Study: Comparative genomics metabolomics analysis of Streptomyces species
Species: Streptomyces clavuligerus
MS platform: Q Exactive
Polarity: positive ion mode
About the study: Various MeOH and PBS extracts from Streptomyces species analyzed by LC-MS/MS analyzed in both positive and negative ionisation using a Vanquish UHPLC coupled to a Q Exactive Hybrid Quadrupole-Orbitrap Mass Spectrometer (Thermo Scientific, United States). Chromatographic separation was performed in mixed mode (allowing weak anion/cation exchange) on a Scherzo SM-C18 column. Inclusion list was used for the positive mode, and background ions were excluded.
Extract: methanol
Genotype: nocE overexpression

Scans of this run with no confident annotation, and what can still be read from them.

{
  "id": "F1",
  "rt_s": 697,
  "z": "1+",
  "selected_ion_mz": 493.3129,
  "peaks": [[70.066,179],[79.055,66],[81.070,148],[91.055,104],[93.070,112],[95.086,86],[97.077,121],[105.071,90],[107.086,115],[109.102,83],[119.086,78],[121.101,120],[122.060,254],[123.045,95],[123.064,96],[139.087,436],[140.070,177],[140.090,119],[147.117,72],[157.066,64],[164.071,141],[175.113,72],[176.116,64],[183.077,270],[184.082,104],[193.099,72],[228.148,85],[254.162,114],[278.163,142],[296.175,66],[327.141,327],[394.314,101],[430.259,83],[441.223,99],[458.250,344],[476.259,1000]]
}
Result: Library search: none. No formula scored well. By mass alone: 147.117 C11H15+, 140.070 C7H10NO2+, 139.087 C7H11N2O+, 123.045 C7H7O2+, 122.060 C7H8NO+, 121.101 C9H13+, 107.086 C8H11+, 97.077 C5H9N2+, 93.070 C7H9+, 91.055 C7H7+, 81.070 C6H9+.

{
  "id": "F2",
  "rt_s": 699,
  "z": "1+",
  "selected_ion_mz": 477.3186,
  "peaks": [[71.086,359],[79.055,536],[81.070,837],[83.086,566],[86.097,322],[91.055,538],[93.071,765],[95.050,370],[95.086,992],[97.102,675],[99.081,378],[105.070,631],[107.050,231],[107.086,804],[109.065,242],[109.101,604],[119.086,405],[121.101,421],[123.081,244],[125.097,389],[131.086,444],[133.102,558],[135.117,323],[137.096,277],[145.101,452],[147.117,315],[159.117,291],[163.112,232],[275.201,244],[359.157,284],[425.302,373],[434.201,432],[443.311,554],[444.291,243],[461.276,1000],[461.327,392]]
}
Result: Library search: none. No formula scored well. By mass alone: 163.112 C11H15O+, 159.117 C12H15+, 147.117 C11H15+, 145.101 C11H13+, 137.096 C9H13O+, 135.117 C10H15+, 133.102 C10H13+, 131.086 C10H11+, 125.097 C8H13O+, 123.081 C8H11O+, 121.101 C9H13+, 119.086 C9H11+, 109.101 C8H13+, 109.065 C7H9O+, 107.086 C8H11+, 107.050 C7H7O+, 105.070 C8H9+, 99.081 C6H11O+, 97.102 C7H13+, 95.086 C7H11+, 95.050 C6H7O+, 93.071 C7H9+, 91.055 C7H7+, 83.086 C6H11+, 81.070 C6H9+.

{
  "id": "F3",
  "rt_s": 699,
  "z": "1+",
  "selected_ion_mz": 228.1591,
  "peaks": [[70.066,633,"C4H8N+ loss of C8H14O3"],[79.055,93,"C6H7+ loss of C6H15NO3"],[81.070,271,"C6H9+ loss of C6H13NO3"],[83.086,103,"C6H11+ loss of C6H11NO3"],[85.065,106,"C5H9O+ loss of C7H13NO2"],[86.097,396,"C5H12N+ loss of C7H10O3"],[91.055,219,"C7H7+ loss of C5H15NO3"],[93.070,162,"C7H9+ loss of C5H13NO3"],[95.086,265,"C7H11+ loss of C5H11NO3"],[105.070,176,"C8H9+ loss of C4H13NO3"],[107.086,132,"C8H11+ loss of C4H11NO3"],[109.065,91,"C7H9O+ loss of C5H13NO2"],[109.102,1000,"C8H13+ loss of C4H9NO3"],[116.071,638,"C5H10NO2+ loss of C7H12O"],[117.070,86,"C9H9+ loss of C3H13NO3"],[119.086,278,"C9H11+ loss of C3H11NO3"],[121.102,155,"C9H13+ loss of C3H9NO3"],[123.081,91,"C8H11O+ loss of C4H11NO2"],[131.086,214,"C10H11+ loss of C2H11NO3"],[133.101,131,"C10H13+ loss of C2H9NO3"],[141.066,281],[145.101,249,"C11H13+ loss of CH9NO3"],[147.117,133,"C11H15+ loss of CH7NO3"],[148.120,98],[156.066,103,"C7H10NO3+ loss of C5H12"],[159.117,270],[166.131,96],[173.117,259,"C9H17O3+ loss of C3H5N"],[173.133,205],[181.098,81],[183.077,111],[183.158,114],[187.071,656],[187.148,128],[201.164,98],[211.148,104]]
}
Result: Ion formula probably C12H22NO3+. Estimated probability 0.59.

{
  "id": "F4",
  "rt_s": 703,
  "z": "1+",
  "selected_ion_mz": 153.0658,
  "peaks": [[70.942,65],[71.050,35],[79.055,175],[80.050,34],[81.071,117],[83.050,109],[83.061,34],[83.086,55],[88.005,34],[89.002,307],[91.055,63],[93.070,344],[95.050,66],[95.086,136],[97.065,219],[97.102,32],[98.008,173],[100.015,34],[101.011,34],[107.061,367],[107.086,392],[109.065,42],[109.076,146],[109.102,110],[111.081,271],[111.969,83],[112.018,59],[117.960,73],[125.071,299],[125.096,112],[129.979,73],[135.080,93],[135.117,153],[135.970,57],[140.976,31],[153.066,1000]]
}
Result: Ion C7H9N2O2+, likely [M+H]+ of C7H8N2O2; structure open.

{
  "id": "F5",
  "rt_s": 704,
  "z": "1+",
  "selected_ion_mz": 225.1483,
  "peaks": [[71.086,240,"C5H11+ loss of C8H10O3"],[79.055,196,"C6H7+ loss of C7H14O3"],[81.034,222,"C5H5O+ loss of C8H16O2"],[81.071,807,"C6H9+ loss of C7H12O3"],[83.050,151,"C5H7O+ loss of C8H14O2"],[83.086,426,"C6H11+ loss of C7H10O3"],[91.055,275,"C7H7+ loss of C6H14O3"],[93.070,285,"C7H9+ loss of C6H12O3"],[95.050,293,"C6H7O+ loss of C7H14O2"],[95.086,1000,"C7H11+ loss of C6H10O3"],[97.065,173,"C6H9O+ loss of C7H12O2"],[97.102,218,"C7H13+ loss of C6H8O3"],[99.081,137,"C6H11O+ loss of C7H10O2"],[105.070,232,"C8H9+ loss of C5H12O3"],[107.086,285,"C8H11+ loss of C5H10O3"],[109.065,219,"C7H9O+ loss of C6H12O2"],[109.102,652,"C8H13+ loss of C5H8O3"],[111.081,141,"C7H11O+ loss of C6H10O2"],[119.086,269,"C9H11+ loss of C4H10O3"],[120.045,138],[121.048,213],[121.101,203,"C9H13+ loss of C4H8O3"],[123.081,143,"C8H11O+ loss of C5H10O2"],[123.117,344,"C9H15+ loss of C4H6O3"],[133.102,271,"C10H13+ loss of C3H8O3"],[137.096,180,"C9H13O+ loss of C4H8O2"],[147.117,226,"C11H15+ loss of C2H6O3"],[151.112,264,"C10H15O+ loss of C3H6O2"],[152.095,149],[179.033,141],[181.134,395],[189.164,207],[193.122,177,"C12H17O2+ loss of CH4O"],[207.138,219,"C13H19O2+ loss of H2O"],[207.175,304],[225.148,211,"C13H21O3+ precursor"]]
}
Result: Ion C13H21O3+, likely [M+H]+ of C13H20O3; structure open. Estimated probability 0.74.

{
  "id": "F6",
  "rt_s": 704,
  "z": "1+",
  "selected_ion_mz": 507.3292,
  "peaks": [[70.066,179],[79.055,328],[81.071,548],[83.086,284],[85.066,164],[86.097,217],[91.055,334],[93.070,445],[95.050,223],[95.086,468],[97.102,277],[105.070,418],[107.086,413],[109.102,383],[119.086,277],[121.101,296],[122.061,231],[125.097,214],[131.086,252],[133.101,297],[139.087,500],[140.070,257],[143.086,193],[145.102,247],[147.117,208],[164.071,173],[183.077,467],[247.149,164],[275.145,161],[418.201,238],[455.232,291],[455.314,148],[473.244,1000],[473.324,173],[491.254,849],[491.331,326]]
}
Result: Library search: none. No formula scored well. By mass alone: 147.117 C11H15+, 145.102 C11H13+, 143.086 C11H11+, 139.087 C7H11N2O+, 133.101 C10H13+, 131.086 C10H11+, 125.097 C8H13O+, 122.061 C7H8NO+, 121.101 C9H13+, 119.086 C9H11+, 109.102 C8H13+, 107.086 C8H11+, 105.070 C8H9+, 97.102 C7H13+, 95.086 C7H11+, 95.050 C6H7O+, 93.070 C7H9+, 91.055 C7H7+, 86.097 C5H12N+, 79.055 C6H7+.

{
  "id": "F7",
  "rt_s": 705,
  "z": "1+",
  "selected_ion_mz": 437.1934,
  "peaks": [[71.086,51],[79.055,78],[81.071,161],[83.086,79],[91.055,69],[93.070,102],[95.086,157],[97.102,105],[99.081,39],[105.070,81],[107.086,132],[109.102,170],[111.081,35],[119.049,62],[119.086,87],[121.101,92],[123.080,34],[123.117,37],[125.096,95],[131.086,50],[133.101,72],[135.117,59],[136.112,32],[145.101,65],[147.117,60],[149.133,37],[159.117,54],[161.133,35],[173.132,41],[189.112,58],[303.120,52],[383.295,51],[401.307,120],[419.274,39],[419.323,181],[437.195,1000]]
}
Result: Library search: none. No formula scored well. By mass alone: 173.132 C13H17+, 161.133 C12H17+, 159.117 C12H15+, 149.133 C11H17+, 147.117 C11H15+, 145.101 C11H13+, 136.112 C9H14N+, 135.117 C10H15+, 133.101 C10H13+, 131.086 C10H11+, 125.096 C8H13O+, 123.117 C9H15+, 123.080 C8H11O+, 121.101 C9H13+, 119.086 C9H11+, 111.081 C7H11O+, 109.102 C8H13+, 107.086 C8H11+, 105.070 C8H9+, 99.081 C6H11O+, 97.102 C7H13+, 95.086 C7H11+, 93.070 C7H9+, 91.055 C7H7+, 81.071 C6H9+.

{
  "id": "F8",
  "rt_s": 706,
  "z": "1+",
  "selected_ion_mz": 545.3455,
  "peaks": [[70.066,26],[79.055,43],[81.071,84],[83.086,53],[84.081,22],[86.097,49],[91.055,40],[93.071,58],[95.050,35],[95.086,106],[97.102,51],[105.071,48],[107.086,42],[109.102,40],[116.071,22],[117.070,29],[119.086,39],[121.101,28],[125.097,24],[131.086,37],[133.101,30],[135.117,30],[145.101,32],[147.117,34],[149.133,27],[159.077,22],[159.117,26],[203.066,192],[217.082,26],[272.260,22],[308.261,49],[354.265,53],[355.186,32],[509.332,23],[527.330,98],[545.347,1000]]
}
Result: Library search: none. No formula scored well. By mass alone: 159.117 C12H15+, 159.077 C6H11N2O3+, 149.133 C11H17+, 147.117 C11H15+, 145.101 C11H13+, 135.117 C10H15+, 133.101 C10H13+, 131.086 C10H11+, 125.097 C8H13O+, 121.101 C9H13+, 117.070 C9H9+, 116.071 C5H10NO2+, 107.086 C8H11+, 97.102 C7H13+, 95.086 C7H11+.

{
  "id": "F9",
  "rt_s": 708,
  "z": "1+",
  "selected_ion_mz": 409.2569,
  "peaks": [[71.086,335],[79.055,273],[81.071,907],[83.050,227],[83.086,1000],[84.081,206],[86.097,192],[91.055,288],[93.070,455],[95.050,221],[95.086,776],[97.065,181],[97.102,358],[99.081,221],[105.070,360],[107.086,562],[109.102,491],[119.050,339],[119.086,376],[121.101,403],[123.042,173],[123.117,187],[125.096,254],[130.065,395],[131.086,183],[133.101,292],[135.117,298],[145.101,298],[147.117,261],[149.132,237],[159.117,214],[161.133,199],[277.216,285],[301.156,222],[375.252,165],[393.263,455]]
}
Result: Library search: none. No formula scored well. Mass differences fit C5H8O4 to 277.216. By mass alone: 161.133 C12H17+, 159.117 C12H15+, 149.132 C11H17+, 147.117 C11H15+, 145.101 C11H13+, 135.117 C10H15+, 133.101 C10H13+, 131.086 C10H11+, 130.065 C9H8N+, 125.096 C8H13O+, 123.117 C9H15+, 121.101 C9H13+, 119.086 C9H11+, 109.102 C8H13+, 107.086 C8H11+, 105.070 C8H9+, 99.081 C6H11O+, 97.102 C7H13+, 97.065 C6H9O+, 95.086 C7H11+, 95.050 C6H7O+, 93.070 C7H9+, 86.097 C5H12N+, 84.081 C5H10N+, 81.071 C6H9+.

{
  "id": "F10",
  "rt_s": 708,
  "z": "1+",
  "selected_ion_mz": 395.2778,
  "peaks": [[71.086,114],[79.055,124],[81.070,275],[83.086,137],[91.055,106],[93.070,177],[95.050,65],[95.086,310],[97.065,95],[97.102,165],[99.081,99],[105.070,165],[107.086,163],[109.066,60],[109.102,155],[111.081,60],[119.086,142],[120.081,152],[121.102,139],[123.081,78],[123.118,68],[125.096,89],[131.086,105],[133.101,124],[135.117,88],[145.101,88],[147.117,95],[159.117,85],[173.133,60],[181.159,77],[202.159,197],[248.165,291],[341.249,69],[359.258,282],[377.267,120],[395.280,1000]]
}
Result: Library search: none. No formula scored well. Mass differences fit H2O to 377.267, 2 H2O to 359.258. By mass alone: 159.117 C12H15+, 147.117 C11H15+, 145.101 C11H13+, 135.117 C10H15+, 133.101 C10H13+, 131.086 C10H11+, 125.096 C8H13O+, 123.081 C8H11O+, 121.102 C9H13+, 120.081 C8H10N+, 119.086 C9H11+, 111.081 C7H11O+, 109.102 C8H13+, 107.086 C8H11+, 105.070 C8H9+, 99.081 C6H11O+, 97.102 C7H13+, 97.065 C6H9O+, 95.086 C7H11+, 93.070 C7H9+, 91.055 C7H7+, 81.070 C6H9+.

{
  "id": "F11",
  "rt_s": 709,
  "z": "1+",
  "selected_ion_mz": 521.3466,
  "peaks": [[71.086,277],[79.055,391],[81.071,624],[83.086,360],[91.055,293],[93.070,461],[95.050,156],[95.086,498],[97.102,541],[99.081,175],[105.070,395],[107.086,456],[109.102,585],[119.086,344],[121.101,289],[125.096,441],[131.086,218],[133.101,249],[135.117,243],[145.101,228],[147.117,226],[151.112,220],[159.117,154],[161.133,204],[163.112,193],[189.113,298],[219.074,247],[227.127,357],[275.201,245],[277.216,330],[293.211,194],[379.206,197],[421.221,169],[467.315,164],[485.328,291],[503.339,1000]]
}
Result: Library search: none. No formula scored well. Mass differences fit 3 H2O to 467.315. By mass alone: 163.112 C11H15O+, 161.133 C12H17+, 159.117 C12H15+, 151.112 C10H15O+, 147.117 C11H15+, 145.101 C11H13+, 135.117 C10H15+, 133.101 C10H13+, 131.086 C10H11+, 125.096 C8H13O+, 121.101 C9H13+, 119.086 C9H11+, 109.102 C8H13+, 107.086 C8H11+, 105.070 C8H9+, 99.081 C6H11O+, 97.102 C7H13+, 95.086 C7H11+, 95.050 C6H7O+, 93.070 C7H9+, 83.086 C6H11+, 79.055 C6H7+, 71.086 C5H11+.

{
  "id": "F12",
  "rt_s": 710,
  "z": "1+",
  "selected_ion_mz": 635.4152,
  "peaks": [[71.086,523,"C5H11+"],[79.055,716,"C6H7+"],[81.071,1000,"C6H9+"],[83.050,262,"C5H7O+"],[83.086,640,"C6H11+"],[91.055,475,"C7H7+"],[93.070,999,"C7H9+"],[95.050,247,"C6H7O+"],[95.086,984,"C7H11+"],[97.102,639,"C7H13+"],[99.081,384,"C6H11O+"],[105.070,742,"C8H9+"],[107.086,766,"C8H11+"],[109.065,442,"C7H9O+"],[109.102,763,"C8H13+"],[117.070,310,"C9H9+"],[119.086,482,"C9H11+"],[121.102,387,"C9H13+"],[123.081,283,"C8H11O+"],[125.096,589,"C8H13O+"],[131.086,389,"C10H11+"],[133.102,489,"C10H13+"],[135.117,264,"C10H15+"],[145.101,329,"C11H13+"],[147.117,292,"C11H15+"],[149.096,315,"C10H13O+"],[151.112,287,"C10H15O+"],[157.102,457,"C12H13+"],[159.117,246,"C12H15+"],[161.096,244,"C11H13O+"],[189.112,326,"C9H17O4+"],[293.211,265,"C18H29O3+"],[350.270,245],[583.397,395],[601.408,360],[619.400,443]]
}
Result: Ion formula probably C36H59O9+. Estimated probability 0.69.

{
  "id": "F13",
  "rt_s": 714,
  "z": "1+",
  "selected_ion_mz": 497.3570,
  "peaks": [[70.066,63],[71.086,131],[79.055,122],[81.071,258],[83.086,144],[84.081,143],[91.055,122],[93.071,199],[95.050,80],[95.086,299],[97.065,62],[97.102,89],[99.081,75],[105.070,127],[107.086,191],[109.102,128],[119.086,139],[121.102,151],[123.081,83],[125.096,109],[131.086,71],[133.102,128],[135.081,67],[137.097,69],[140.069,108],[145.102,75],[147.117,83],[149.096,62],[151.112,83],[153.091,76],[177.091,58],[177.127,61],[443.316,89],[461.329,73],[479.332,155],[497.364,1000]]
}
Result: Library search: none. No formula scored well. By mass alone: 151.112 C10H15O+, 149.096 C10H13O+, 147.117 C11H15+, 145.102 C11H13+, 137.097 C9H13O+, 135.081 C9H11O+, 133.102 C10H13+, 131.086 C10H11+, 125.096 C8H13O+, 123.081 C8H11O+, 121.102 C9H13+, 119.086 C9H11+, 109.102 C8H13+, 107.086 C8H11+, 105.070 C8H9+, 97.102 C7H13+, 97.065 C6H9O+, 95.086 C7H11+, 95.050 C6H7O+, 93.071 C7H9+, 91.055 C7H7+, 84.081 C5H10N+, 83.086 C6H11+, 79.055 C6H7+, 71.086 C5H11+.

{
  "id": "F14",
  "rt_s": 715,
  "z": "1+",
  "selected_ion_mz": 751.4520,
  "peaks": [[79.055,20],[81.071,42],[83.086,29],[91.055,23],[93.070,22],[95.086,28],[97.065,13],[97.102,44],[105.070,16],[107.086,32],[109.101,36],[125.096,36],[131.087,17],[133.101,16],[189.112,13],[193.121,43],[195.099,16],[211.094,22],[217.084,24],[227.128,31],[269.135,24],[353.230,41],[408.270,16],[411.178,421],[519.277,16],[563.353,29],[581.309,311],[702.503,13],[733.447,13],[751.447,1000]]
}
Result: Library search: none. No formula scored well. By mass alone: 125.096 C8H13O+, 109.101 C8H13+, 107.086 C8H11+, 97.102 C7H13+, 95.086 C7H11+, 93.070 C7H9+, 91.055 C7H7+.

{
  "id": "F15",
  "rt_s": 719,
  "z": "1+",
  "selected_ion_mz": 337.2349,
  "peaks": [[71.086,77,"C5H11+"],[79.055,84,"C6H7+"],[81.070,244,"C6H9+"],[83.050,38],[83.086,132,"C6H11+"],[91.055,94,"C7H7+"],[93.071,138,"C7H9+"],[95.050,43,"C6H7O+"],[95.086,269,"C7H11+"],[97.065,75,"C6H9O+"],[97.102,115,"C7H13+"],[99.081,64,"C6H11O+"],[100.040,38],[105.070,56,"C8H9+"],[107.086,107,"C8H11+"],[109.065,78,"C7H9O+"],[109.102,156,"C8H13+"],[111.081,61,"C7H11O+"],[119.049,1000,"C8H7O+"],[119.086,63,"C9H11+"],[121.101,118,"C9H13+"],[123.081,41,"C8H11O+"],[123.117,79,"C9H15+"],[125.096,40,"C8H13O+"],[131.086,36],[133.101,54,"C10H13+"],[135.117,65,"C10H15+"],[137.060,46,"C8H9O2+"],[137.096,49,"C9H13O+"],[149.133,52,"C11H17+ loss of C7H17NaO4"],[151.112,60,"C10H15O+ loss of C8H19NaO3"],[203.106,56],[222.185,61],[293.210,51],[303.230,55],[322.320,39]]
}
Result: Ion formula probably C18H34NaO4+. This spectrum alone may not be enough to confirm it. Estimated probability 0.66.

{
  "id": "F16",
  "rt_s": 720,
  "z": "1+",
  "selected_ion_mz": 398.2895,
  "peaks": [[79.055,72,"C6H7+"],[81.071,261,"C6H9+"],[83.050,115,"C5H7O+"],[83.086,87,"C6H11+"],[91.054,71,"C7H7+"],[93.070,88,"C7H9+"],[95.086,210,"C7H11+"],[96.090,35],[97.102,114,"C7H13+"],[100.040,36],[105.070,210,"C8H9+"],[107.086,99,"C8H11+"],[109.065,94,"C7H9O+"],[109.102,202,"C8H13+"],[111.081,47,"C7H11O+"],[119.050,35],[119.086,1000,"C9H11+"],[121.101,61,"C9H13+"],[123.117,40,"C9H15+"],[125.096,94,"C8H13O+"],[131.086,35],[133.101,49,"C10H13+"],[135.117,47,"C10H15+"],[145.101,48,"C11H13+"],[147.117,49,"C11H15+"],[159.117,51,"C12H15+"],[189.113,57,"C9H17O4+"],[206.154,74,"C13H20NO+ loss of C9H20O4"],[227.048,35],[227.128,42,"C12H19O4+ loss of C10H21NO"],[275.139,34],[281.267,36],[287.068,43],[343.130,127],[363.272,293],[381.282,121]]
}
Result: Ion formula probably C22H40NO5+. Estimated probability 0.90.
